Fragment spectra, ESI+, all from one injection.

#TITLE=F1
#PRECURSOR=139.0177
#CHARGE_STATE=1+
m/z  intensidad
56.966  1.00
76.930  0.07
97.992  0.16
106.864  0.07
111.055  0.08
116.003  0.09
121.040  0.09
Likely calcium adduct ion: CaC4H7N2O+. A better scan would help confirm this. Confidence 0.90. RT = 11.2 min Energy setting: 35.

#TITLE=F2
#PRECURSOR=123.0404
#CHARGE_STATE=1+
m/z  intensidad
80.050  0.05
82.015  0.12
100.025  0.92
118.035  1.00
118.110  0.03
Likely magnesium adduct ion: MgC4H7N2O+. Confidence 0.90. RT = 11.2 min Energy setting: 35.

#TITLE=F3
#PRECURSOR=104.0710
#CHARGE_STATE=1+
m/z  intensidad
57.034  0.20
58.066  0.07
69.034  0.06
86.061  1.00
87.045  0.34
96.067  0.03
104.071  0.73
[M+H]+ of C4H9NO2, probably gamma-Aminobutyric acid, NCCCC(=O)O. Confidence 0.71. RT = 11.4 min Energy setting: 35.
Chance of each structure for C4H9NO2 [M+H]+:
  gamma-Aminobutyric acid, NCCCC(=O)O: 0.71
  not listed: 0.29
Peaks:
  104.071 C4H10NO2+ (precursor)
  87.045 C4H7O2+ loss of NH3
  86.061 C4H8NO+ loss of H2O
  69.034 C4H5O+ loss of H2O + NH3
  58.066 C3H8N+ loss of CH2O2
  57.034 C3H5O+ loss of CH5NO

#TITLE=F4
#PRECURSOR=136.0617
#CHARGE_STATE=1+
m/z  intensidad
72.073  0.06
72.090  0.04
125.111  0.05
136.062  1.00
Ion formula probably C5H6N5+. The spectrum may be mixed. RT = 11.4 min Energy setting: 35.

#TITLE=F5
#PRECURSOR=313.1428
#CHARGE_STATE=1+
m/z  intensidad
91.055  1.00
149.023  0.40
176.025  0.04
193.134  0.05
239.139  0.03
[M+H]+ of C19H20O4; probably Benzyl butyl phthalate, CCCCOC(=O)c1ccccc1C(=O)OCc1ccccc1 or a near isomer. Likely class: Benzene and substituted derivatives. Confidence 0.86. RT = 11.5 min Energy setting: 35.
Chance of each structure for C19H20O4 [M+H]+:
  Benzyl butyl phthalate, CCCCOC(=O)c1ccccc1C(=O)OCc1ccccc1: 0.86
  not listed: 0.14
Peaks:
  149.023 C8H5O3+ loss of C11H16O
  91.055 C7H7+

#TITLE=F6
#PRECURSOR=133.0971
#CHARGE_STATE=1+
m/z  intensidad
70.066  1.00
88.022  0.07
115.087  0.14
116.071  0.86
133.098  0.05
[M+H]+ of C5H12N2O2, probably Ornithine, NCCCC(N)C(=O)O. Likely class: Carboxylic acids and derivatives. Confidence 0.83. RT = 11.6 min Energy setting: 35.
Chance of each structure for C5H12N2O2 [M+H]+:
  Ornithine, NCCCC(N)C(=O)O: 0.83
  not listed: 0.17
Peaks:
  133.098 C5H13N2O2+ (precursor)
  116.071 C5H10NO2+ loss of NH3
  115.087 C5H11N2O+ loss of H2O
  70.066 C4H8N+ loss of CH5NO2

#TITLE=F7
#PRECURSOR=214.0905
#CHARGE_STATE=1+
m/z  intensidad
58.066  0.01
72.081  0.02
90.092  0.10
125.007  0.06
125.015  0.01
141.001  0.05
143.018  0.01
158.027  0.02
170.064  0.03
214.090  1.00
Ion formula probably C7H18NO4S+. The selected precursor is its M+2 isotope peak. RT = 11.6 min Energy setting: 35.

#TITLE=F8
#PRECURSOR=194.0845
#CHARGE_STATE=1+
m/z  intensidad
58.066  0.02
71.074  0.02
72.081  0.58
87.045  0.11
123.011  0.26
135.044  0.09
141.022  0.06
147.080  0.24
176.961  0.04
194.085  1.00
Ion formula probably C7H16NO3S+. Confidence 0.77. RT = 11.6 min Energy setting: 35.
Peaks:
  194.085 C7H16NO3S+ (precursor)
  123.011 C3H7O3S+ loss of C4H9N
  87.045 C4H7O2+ loss of C3H9NOS
  72.081 C4H10N+ loss of C3H6O3S

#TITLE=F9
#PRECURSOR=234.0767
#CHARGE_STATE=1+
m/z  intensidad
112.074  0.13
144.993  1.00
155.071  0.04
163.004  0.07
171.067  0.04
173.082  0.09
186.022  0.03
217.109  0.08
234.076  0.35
[M+Na]+ of C7H17NO4S; best candidate, uncertain: C[N+](C)(CCO)CCCS(=O)(=O)[O-]. Likely class: Organic sulfonic acids and derivatives. Confidence 0.59. RT = 11.6 min Energy setting: 35.
Chance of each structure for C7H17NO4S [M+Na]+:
  C[N+](C)(CCO)CCCS(=O)(=O)[O-]: 0.59
  not listed: 0.41
Peaks:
  234.076 C7H17NNaO4S+ (precursor)
  163.004 C3H8NaO4S+ loss of C4H9N
  144.993 C3H6NaO3S+ loss of C4H11NO

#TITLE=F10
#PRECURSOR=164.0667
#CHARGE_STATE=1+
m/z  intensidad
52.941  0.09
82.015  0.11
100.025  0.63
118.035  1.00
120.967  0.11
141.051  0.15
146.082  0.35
Likely magnesium adduct ion: MgC6H10N3O+. Confidence 0.65. RT = 11.6 min Energy setting: 35.

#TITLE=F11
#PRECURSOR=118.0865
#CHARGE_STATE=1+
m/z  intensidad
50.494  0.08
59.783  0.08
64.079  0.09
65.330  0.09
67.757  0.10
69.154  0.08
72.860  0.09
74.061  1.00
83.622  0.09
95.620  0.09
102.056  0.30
The ion is C5H12NO2+. Confidence 0.97. RT = 11.7 min Energy setting: 35.
Peaks:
  102.056 C4H8NO2+ loss of CH4
  74.061 C3H8NO+ loss of C2H4O

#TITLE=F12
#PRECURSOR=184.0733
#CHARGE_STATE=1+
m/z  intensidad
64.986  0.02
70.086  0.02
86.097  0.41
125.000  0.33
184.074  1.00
Ion formula probably C5H15NO4P+. Likely class: Organic phosphoric acids and derivatives. Confidence 0.79. RT = 11.7 min Energy setting: 35.
Peaks:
  184.074 C5H15NO4P+ (precursor)
  125.000 C2H6O4P+ loss of C3H9N
  86.097 C5H12N+ loss of H3PO4

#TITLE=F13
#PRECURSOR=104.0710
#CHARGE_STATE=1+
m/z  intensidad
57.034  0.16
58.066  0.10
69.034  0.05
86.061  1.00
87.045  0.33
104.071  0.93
[M+H]+ of C4H9NO2, probably gamma-Aminobutyric acid, NCCCC(=O)O. Confidence 0.71. RT = 11.8 min Energy setting: 35.
Chance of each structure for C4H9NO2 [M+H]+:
  gamma-Aminobutyric acid, NCCCC(=O)O: 0.71
  not listed: 0.29
Peaks:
  104.071 C4H10NO2+ (precursor)
  87.045 C4H7O2+ loss of NH3
  86.061 C4H8NO+ loss of H2O
  69.034 C4H5O+ loss of H2O + NH3
  58.066 C3H8N+ loss of CH2O2
  57.034 C3H5O+ loss of CH5NO

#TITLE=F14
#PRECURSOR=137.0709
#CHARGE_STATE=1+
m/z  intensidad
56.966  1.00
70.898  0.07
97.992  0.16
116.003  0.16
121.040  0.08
The ion is C7H9N2O+. A better scan would help confirm this. Much of the strong signal is not assigned to this ion. RT = 11.9 min Energy setting: 35.

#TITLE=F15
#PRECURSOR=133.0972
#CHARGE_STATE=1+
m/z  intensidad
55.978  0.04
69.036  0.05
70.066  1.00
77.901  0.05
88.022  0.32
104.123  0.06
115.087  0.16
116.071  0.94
[M+H]+ of C5H12N2O2, probably Ornithine, NCCCC(N)C(=O)O. Likely class: Carboxylic acids and derivatives. Confidence 0.81. RT = 11.9 min Energy setting: 35.
Chance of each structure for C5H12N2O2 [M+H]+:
  Ornithine, NCCCC(N)C(=O)O: 0.81
  not listed: 0.19
Peaks:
  116.071 C5H10NO2+ loss of NH3
  115.087 C5H11N2O+ loss of H2O
  70.066 C4H8N+ loss of CH5NO2

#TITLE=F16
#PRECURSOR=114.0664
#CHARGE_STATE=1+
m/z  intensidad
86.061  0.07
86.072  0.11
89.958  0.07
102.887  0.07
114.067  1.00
Ion formula probably C4H8N3O+. RT = 11.9 min Energy setting: 35.

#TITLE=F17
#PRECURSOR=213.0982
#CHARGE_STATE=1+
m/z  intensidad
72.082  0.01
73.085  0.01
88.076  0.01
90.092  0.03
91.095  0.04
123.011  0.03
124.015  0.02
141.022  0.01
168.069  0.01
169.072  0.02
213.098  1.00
The ion is C7H18NO4S+. The selected precursor is its M+1 isotope peak. RT = 12.0 min Energy setting: 35.

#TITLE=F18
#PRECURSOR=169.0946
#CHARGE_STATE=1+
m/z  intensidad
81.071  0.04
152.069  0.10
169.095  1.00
The ion is C6H14N2NaO2+. A better scan would help confirm this. Confidence 0.96. RT = 12.0 min Energy setting: 35.
Peaks:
  169.095 C6H14N2NaO2+ (precursor)
  152.069 C6H11NNaO2+ loss of NH3
  81.071 C6H9+ loss of H5N2NaO2

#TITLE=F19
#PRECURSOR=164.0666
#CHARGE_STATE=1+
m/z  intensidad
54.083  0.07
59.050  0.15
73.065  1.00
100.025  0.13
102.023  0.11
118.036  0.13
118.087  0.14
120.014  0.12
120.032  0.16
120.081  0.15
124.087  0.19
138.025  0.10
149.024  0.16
Likely magnesium adduct ion: MgC6H10N3O+. A better scan would help confirm this. Confidence 0.85. RT = 12.0 min Energy setting: 35.

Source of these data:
Source: Mus musculus
Acquired on: Thermo Q Exactive Orbitrap
Material: fetal brain
Treatment: 13C-glucose infusion of dam for 3 hours
Time: embryonic day 18
Health: diabetic pregnancy (hyperglycemic)
Genotype: Akita diabetic dam
Sample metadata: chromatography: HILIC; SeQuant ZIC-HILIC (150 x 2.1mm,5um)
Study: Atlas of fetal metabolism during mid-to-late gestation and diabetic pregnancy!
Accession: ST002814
